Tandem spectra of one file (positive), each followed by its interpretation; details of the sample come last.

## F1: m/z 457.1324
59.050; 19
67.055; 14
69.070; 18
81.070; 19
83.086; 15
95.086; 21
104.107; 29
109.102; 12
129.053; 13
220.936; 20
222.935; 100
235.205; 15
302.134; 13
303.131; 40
Fragments with one fitting formula: 109.102 C8H13+, 104.107 C5H14NO+, 95.086 C7H11+, 83.086 C6H11+, 81.070 C6H9+, 69.070 C5H9+, 67.055 C5H7+, 59.050 C3H7O+. Possible markers: 104.107 (choline). tR 19.7 min.

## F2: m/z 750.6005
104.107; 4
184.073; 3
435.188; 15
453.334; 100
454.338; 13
Ranked ion formulas (unconfirmed): C41H85NO8P+ 0.84. Top candidate: [M+H]+ of C41H84NO8P. tR 19.7 min.

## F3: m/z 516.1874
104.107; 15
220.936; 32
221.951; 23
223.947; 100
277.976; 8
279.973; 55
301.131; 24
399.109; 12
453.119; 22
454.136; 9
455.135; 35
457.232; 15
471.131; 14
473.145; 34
Probably not a sample metabolite as such: calcium adduct ion, CaC17H37N4O9Cl+. Estimated probability 0.52. tR 19.8 min.

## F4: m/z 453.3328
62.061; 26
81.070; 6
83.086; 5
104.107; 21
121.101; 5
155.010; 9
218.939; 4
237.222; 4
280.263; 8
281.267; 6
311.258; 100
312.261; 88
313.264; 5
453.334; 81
Fragments with one fitting formula: 104.107 C5H14NO+, 83.086 C6H11+, 81.070 C6H9+, 62.061 C2H8NO+. Possible markers: 104.107 (choline). tR 19.8 min.

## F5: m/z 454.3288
62.061; 15 [C2H8NO+]
86.097; 6 [C5H12N+]
104.107; 100 [C5H14NO+]
125.000; 3
155.010; 4 [C3H8O5P+]
184.073; 13 [C5H15NO4P+]
281.266; 5
311.258; 15 [C19H35O3+]
312.261; 75
313.264; 20
454.335; 40 [C22H49NO6P+ precursor]
Tentatively the lipid LPC O-14:0 (C22H48NO6P, [M+H]+). Estimated probability 0.68. tR 19.8 min.

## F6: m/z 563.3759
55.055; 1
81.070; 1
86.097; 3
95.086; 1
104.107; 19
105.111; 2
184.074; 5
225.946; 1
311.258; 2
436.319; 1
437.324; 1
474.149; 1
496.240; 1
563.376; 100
Fragments with one fitting formula: 104.107 C5H14NO+, 95.086 C7H11+, 86.097 C5H12N+, 81.070 C6H9+. Possible markers: 104.107 (choline). tR 19.8 min.

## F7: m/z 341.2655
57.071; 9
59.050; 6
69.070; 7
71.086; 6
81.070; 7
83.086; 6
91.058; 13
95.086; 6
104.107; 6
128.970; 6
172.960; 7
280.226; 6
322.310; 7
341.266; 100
Ion formula probably C18H38NaO4+. tR 19.9 min.

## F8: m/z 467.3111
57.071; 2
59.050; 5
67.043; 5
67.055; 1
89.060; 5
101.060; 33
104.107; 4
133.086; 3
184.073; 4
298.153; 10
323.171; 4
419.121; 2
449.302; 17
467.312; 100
Neutral losses: H2O to 449.302. Ranked ion formulas (unconfirmed): C25H43N2O6+ 0.86. Top candidate: [M+H]+ of C25H42N2O6. Under C25H43N2O6+: peaks explained: 449.302 C25H41N2O5+, 104.107 C5H14NO+, 101.060 C5H9O2+, 59.050 C3H7O+, 57.071 C4H9+. tR 19.9 min.

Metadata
Source: Bathymodiolus azoricus
Mass spectrometer: Q Exactive
Preparation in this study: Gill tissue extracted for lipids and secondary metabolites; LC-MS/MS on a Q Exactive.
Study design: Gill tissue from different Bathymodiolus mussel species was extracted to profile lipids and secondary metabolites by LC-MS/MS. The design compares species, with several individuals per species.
Sample metadata: material: gill tissue
Study: Bathymodiolus comp
